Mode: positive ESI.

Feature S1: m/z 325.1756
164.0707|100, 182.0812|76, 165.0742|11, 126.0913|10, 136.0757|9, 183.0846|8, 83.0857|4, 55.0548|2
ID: Tentative composition C16H25N2O5+. The call may need more than this one scan. Observed at 2.3 min.
Annotated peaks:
83.0857: C6H11+
126.0913: C7H12NO+
136.0757: C8H10NO+
164.0707: C9H10NO2+
182.0812: C9H12NO3+

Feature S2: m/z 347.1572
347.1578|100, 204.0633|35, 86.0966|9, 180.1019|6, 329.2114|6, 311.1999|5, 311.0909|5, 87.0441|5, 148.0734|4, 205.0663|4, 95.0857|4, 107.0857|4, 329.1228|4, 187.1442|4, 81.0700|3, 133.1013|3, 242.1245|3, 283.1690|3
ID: Tentative composition C16H24N2NaO5+. This ion alone may not settle the call. Observed at 2.3 min.
Annotated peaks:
81.0700: C6H9+
86.0966: C5H12N+
87.0441: C4H7O2+
95.0857: C7H11+
107.0857: C8H11+
133.1013: C10H13+
148.0734: C7H11NNaO+
180.1019: C10H14NO2+
187.1442: C9H19N2O2+
204.0633: C9H11NNaO3+
347.1578: C16H24N2NaO5+ (precursor)

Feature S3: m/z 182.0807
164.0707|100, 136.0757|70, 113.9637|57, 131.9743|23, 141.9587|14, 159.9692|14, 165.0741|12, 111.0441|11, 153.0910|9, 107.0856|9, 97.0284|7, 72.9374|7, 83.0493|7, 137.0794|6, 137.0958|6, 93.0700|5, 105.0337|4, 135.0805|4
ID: C9H12NO3+; most likely C9H11NO3 as [M+H]+. No structure assigned. Observed at 2.4 min.
Annotated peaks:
83.0493: C5H7O+
93.0700: C7H9+
97.0284: C5H5O2+
105.0337: C7H5O+
107.0856: C8H11+
111.0441: C6H7O2+
136.0757: C8H10NO+
164.0707: C9H10NO2+

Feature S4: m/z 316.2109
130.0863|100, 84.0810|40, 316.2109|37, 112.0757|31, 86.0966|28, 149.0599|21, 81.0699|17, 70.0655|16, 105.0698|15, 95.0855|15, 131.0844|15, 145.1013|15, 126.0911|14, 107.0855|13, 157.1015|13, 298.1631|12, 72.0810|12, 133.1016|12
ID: Candidate ion formulas, none certain: C16H30NO5+ (score 0.65, explains 88%). The first would be C16H29NO5 as [M+H]+. Assuming C16H30NO5+: fragments: 157.1015 C12H13+, 149.0599 C9H9O2+, 145.1013 C11H13+, 133.1016 C10H13+, 130.0863 C6H12NO2+, 126.0911 C7H12NO+, 112.0757 C6H10NO+, 107.0855 C8H11+, 105.0698 C8H9+, 95.0855 C7H11+, 86.0966 C5H12N+, 84.0810 C5H10N+, 81.0699 C6H9+, 72.0810 C4H10N+, 70.0655 C4H8N+. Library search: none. Observed at 2.4 min.

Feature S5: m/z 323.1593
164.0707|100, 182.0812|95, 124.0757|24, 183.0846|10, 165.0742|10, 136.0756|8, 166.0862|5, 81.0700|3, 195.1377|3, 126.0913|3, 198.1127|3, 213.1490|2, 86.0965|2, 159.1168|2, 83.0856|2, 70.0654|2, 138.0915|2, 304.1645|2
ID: Tentative composition C16H23N2O5+. Observed at 2.4 min.
Annotated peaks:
124.0757: C7H10NO+
136.0756: C8H10NO+
164.0707: C9H10NO2+
166.0862: C9H12NO2+
182.0812: C9H12NO3+

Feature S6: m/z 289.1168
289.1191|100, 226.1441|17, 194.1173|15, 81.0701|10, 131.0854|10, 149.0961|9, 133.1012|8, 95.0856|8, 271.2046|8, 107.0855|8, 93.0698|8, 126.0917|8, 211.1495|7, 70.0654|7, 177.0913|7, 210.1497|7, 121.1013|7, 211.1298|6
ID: Small ions: 133.1012 C10H13+, 131.0854 C10H11+, 126.0917 C7H12NO+, 121.1013 C9H13+, 107.0855 C8H11+, 95.0856 C7H11+, 93.0698 C7H9+, 81.0701 C6H9+, 70.0654 C4H8N+. Often a marker: 70.0654 (proline immonium); isomers are possible. No confident formula. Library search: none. Observed at 2.4 min.

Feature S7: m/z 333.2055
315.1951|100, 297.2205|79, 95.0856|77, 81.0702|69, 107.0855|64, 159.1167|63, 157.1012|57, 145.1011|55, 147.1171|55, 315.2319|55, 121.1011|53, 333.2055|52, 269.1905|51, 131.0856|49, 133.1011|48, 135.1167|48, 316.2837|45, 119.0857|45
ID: Neutral losses: H2O to 315.1951, CH2O2 + H2O to 269.1905. Small ions: 159.1167 C12H15+, 157.1012 C12H13+, 147.1171 C11H15+, 145.1011 C11H13+, 135.1167 C10H15+, 133.1011 C10H13+, 131.0856 C10H11+, 121.1011 C9H13+, 119.0857 C9H11+, 107.0855 C8H11+, 95.0856 C7H11+, 81.0702 C6H9+. No confident formula. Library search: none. Observed at 2.4 min.

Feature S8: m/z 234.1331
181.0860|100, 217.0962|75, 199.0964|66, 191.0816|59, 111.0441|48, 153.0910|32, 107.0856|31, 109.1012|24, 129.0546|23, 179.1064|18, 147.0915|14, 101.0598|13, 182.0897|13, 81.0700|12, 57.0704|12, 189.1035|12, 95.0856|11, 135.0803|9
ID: C10H20NO5+; most likely C10H16O5 as [M+NH4]+. No structure assigned. A better scan would help confirm this. Observed at 2.4 min.
Annotated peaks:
57.0704: C4H9+
81.0700: C6H9+
95.0856: C7H11+
101.0598: C5H9O2+
107.0856: C8H11+
109.1012: C8H13+
111.0441: C6H7O2+
129.0546: C6H9O3+
135.0803: C9H11O+
153.0910: C9H13O2+
181.0860: C10H13O3+
199.0964: C10H15O4+

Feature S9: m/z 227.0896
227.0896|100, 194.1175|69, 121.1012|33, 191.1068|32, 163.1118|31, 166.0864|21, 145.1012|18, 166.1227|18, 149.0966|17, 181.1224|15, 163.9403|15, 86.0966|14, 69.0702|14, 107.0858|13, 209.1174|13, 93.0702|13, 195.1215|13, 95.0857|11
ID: Small ions: 121.1012 C9H13+, 95.0857 C7H11+, 69.0702 C5H9+. No confident formula. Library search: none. Observed at 2.4 min.

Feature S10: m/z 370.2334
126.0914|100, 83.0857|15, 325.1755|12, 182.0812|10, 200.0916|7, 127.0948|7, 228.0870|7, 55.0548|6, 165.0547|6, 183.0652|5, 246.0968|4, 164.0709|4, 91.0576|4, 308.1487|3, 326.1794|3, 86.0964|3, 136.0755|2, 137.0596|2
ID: Neutral losses: C2H7N to 325.1755. Small ions: 126.0914 C7H12NO+, 83.0857 C6H11+, 55.0548 C4H7+. Candidate ion formulas, none certain: C18H32N3O5+ (score 0.28, explains 81%). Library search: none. Observed at 2.4 min.

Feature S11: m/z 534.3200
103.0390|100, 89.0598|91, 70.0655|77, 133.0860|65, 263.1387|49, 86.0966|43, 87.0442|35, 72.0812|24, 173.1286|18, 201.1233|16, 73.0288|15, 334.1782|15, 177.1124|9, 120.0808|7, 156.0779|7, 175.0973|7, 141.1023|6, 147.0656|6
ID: Small ions: 141.1023 C7H13N2O+, 133.0860 C6H13O3+, 120.0808 C8H10N+, 103.0390 C4H7O3+, 89.0598 C4H9O2+, 87.0442 C4H7O2+, 86.0966 C5H12N+, 73.0288 C3H5O2+, 72.0812 C4H10N+, 70.0655 C4H8N+. Often a marker: 133.0860 (polyethylene glycol unit), 89.0598 (polyethylene glycol unit), 86.0966 (leucine or isoleucine immonium); isomers are possible. No confident formula. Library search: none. Observed at 2.4 min.

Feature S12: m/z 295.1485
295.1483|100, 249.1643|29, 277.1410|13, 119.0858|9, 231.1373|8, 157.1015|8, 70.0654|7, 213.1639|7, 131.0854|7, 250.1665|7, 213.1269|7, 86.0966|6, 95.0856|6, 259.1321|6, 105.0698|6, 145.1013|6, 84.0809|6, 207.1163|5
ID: Small ions: 157.1015 C12H13+, 145.1013 C11H13+, 131.0854 C10H11+, 119.0858 C9H11+, 105.0698 C8H9+, 95.0856 C7H11+, 86.0966 C5H12N+, 84.0809 C5H10N+, 70.0654 C4H8N+. Often a marker: 86.0966 (leucine or isoleucine immonium), 84.0809 (lysine or pipecolate immonium), 70.0654 (proline immonium); isomers are possible. No confident formula. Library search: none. Observed at 2.4 min.

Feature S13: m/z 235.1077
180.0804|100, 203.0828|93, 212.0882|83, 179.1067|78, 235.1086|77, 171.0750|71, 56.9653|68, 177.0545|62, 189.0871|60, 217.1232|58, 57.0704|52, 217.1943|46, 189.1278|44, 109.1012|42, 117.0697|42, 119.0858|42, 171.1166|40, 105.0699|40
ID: Composition C12H15N2O3+; not identified further. A better scan would help confirm this. Observed at 2.4 min.

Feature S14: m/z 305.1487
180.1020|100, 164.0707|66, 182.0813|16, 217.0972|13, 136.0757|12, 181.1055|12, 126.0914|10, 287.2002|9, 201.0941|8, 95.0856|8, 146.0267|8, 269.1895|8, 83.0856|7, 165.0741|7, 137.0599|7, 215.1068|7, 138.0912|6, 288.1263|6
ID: Tentative composition C16H21N2O4+. Observed at 2.4 min.
Annotated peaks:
83.0856: C6H11+
95.0856: C7H11+
126.0914: C7H12NO+
136.0757: C8H10NO+
137.0599: C8H9O2+
138.0912: C8H12NO+
164.0707: C9H10NO2+
180.1020: C10H14NO2+
182.0813: C9H12NO3+
215.1068: C14H15O2+
217.0972: C12H13N2O2+

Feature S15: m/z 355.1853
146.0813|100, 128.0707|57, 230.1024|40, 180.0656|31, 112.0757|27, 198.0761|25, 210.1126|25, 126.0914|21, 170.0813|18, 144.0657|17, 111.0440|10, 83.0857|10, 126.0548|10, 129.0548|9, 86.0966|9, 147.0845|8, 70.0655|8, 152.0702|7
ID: C17H27N2O6+; most likely C17H26N2O6 as [M+H]+. No structure assigned. A better scan would help confirm this. Observed at 2.4 min.
Annotated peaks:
70.0655: C4H8N+
83.0857: C6H11+
86.0966: C5H12N+
111.0440: C6H7O2+
112.0757: C6H10NO+
126.0548: C6H8NO2+
126.0914: C7H12NO+
128.0707: C6H10NO2+
129.0548: C6H9O3+
144.0657: C6H10NO3+
146.0813: C6H12NO3+
152.0702: C8H10NO2+
170.0813: C8H12NO3+
180.0656: C9H10NO3+
198.0761: C9H12NO4+
210.1126: C11H16NO3+
230.1024: C10H16NO5+

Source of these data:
Source: Rattus norvegicus
Mass spectrometer: Q Exactive
Sample metadata: material: feces
Study: ONR RatStudy
